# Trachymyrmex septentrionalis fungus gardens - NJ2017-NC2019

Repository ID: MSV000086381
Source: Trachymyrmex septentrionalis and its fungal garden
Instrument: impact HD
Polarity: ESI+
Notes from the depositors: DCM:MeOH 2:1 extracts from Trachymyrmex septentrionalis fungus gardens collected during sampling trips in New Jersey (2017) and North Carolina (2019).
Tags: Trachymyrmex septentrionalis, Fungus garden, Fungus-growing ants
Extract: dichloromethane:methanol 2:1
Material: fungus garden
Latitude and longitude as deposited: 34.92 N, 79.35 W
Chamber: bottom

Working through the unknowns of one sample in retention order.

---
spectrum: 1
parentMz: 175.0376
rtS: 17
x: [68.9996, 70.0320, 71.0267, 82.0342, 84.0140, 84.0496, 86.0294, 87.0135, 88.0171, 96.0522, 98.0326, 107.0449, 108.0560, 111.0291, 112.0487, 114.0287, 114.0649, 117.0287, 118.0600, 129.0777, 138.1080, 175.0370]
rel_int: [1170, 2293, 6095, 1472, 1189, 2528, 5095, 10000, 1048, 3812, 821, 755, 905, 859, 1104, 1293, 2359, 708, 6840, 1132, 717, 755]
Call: Small ions: 108.0560 C5H6N3+.

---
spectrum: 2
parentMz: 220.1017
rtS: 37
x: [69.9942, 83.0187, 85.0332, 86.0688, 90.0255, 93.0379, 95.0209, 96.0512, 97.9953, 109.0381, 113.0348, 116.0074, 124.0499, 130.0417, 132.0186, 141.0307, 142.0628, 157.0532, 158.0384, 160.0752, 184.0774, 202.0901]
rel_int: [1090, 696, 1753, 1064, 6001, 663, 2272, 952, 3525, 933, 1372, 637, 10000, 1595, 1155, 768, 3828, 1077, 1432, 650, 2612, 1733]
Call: Precursor loses H2O to 202.0901.

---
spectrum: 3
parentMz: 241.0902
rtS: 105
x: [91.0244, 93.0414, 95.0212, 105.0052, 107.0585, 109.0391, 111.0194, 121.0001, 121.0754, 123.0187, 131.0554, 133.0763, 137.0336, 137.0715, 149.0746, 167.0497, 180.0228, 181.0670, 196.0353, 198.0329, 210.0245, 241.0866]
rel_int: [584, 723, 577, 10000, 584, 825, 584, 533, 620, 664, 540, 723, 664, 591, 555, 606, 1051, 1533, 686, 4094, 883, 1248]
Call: Unknown.

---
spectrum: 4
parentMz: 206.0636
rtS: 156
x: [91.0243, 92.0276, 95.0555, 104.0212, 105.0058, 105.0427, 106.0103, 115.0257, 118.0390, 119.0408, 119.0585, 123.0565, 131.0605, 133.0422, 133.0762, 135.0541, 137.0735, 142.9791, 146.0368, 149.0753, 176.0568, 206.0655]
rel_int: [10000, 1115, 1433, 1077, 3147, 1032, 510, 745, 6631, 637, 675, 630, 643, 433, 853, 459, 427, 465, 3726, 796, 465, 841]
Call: Small ions: 131.0605 C8H7N2+.

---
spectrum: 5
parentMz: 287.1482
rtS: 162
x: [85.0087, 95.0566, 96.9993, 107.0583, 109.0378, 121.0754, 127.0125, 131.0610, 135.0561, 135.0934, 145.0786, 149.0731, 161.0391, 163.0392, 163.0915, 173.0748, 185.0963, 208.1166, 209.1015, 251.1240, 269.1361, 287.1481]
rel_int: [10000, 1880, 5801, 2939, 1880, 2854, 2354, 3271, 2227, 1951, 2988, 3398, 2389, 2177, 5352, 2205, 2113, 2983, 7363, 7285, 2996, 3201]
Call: Precursor loses H2O to 269.1361, C6H6 to 209.1015.

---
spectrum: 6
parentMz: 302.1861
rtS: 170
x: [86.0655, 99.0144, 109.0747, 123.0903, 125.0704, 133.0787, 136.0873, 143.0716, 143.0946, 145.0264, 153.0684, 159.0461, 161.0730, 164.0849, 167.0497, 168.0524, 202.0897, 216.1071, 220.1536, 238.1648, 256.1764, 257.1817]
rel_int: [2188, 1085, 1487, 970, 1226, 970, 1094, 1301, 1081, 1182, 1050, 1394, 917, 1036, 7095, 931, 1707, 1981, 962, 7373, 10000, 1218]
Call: Small ions: 136.0873 C7H10N3+, 125.0704 C6H9N2O+.

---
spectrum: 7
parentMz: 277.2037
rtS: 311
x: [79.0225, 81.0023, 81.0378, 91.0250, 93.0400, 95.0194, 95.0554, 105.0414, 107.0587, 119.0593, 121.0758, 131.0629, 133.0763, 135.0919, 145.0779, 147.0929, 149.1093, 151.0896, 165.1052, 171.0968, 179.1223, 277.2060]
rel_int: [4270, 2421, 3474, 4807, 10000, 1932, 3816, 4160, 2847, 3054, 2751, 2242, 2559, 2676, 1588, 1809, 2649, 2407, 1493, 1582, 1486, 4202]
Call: Small ions: 135.0919 C8H11N2+, 121.0758 C7H9N2+.

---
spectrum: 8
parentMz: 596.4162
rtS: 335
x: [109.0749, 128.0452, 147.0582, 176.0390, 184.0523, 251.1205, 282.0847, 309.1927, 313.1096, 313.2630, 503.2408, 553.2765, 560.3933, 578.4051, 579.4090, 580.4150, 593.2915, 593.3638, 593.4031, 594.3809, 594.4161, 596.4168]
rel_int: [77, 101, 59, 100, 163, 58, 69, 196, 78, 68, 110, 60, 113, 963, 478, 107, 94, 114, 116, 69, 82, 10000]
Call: Ion formula probably C33H58NO8+. Confidence 0.53.
Assigned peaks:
  596.4168: precursor
  578.4051: C33H56NO7+ loss of H2O
  560.3933: C33H54NO6+ loss of 2 H2O
  309.1927: C17H27NO4+•
  184.0523: C12H8O2+•
